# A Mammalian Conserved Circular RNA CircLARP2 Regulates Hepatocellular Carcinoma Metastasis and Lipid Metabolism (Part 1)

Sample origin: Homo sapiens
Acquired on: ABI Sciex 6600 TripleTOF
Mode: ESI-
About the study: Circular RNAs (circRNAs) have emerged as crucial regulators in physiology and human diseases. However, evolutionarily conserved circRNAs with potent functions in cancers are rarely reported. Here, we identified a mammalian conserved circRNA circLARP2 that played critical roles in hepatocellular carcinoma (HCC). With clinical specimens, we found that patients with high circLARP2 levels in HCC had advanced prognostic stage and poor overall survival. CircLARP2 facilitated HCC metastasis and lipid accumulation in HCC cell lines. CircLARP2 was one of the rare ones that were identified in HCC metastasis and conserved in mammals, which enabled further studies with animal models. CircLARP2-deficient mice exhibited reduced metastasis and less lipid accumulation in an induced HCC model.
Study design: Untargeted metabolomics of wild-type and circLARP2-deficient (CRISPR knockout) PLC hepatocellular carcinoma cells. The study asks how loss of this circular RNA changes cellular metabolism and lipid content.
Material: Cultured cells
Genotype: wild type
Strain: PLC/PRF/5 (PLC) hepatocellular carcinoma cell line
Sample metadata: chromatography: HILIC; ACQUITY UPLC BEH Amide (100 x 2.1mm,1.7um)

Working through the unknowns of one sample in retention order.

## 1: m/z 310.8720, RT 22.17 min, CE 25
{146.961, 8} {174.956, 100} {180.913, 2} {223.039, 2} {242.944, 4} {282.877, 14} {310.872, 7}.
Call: Reads as inorganic or metal-containing ion. Confidence 0.80. The spectrum may be mixed.

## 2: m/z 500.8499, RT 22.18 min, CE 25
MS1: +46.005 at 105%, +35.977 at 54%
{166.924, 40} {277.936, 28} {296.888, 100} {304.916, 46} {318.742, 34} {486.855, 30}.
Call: Reads as inorganic or metal-containing ion. Confidence 0.65.

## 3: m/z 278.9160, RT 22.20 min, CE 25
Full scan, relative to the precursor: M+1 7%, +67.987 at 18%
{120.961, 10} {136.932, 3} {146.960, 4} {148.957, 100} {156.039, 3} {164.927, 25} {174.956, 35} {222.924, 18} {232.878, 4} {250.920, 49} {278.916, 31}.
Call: Reads as inorganic or metal-containing ion. Confidence 0.80.

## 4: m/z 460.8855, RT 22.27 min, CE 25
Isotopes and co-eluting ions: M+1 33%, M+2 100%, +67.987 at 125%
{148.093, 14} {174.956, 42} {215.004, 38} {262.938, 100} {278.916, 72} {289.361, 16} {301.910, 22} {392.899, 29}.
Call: Reads as inorganic or metal-containing ion. Confidence 0.80.

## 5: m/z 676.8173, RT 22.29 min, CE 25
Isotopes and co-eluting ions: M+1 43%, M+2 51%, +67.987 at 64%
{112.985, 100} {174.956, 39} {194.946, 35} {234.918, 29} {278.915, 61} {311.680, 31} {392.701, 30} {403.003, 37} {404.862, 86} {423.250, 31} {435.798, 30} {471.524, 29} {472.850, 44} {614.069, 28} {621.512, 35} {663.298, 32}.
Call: Reads as inorganic or metal-containing ion. Confidence 0.65.

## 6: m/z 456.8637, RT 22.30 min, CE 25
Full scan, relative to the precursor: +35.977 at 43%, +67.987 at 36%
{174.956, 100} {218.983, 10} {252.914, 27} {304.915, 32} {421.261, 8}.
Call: Reads as inorganic or metal-containing ion. Confidence 0.80.

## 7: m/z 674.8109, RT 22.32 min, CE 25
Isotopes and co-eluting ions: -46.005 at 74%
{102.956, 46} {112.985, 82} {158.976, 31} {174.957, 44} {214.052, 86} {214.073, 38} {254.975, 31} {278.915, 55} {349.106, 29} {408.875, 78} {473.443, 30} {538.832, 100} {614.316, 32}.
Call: Reads as inorganic or metal-containing ion. Confidence 0.80.

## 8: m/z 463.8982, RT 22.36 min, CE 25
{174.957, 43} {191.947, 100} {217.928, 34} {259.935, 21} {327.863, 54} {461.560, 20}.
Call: Reads as inorganic or metal-containing ion. Confidence 0.65.
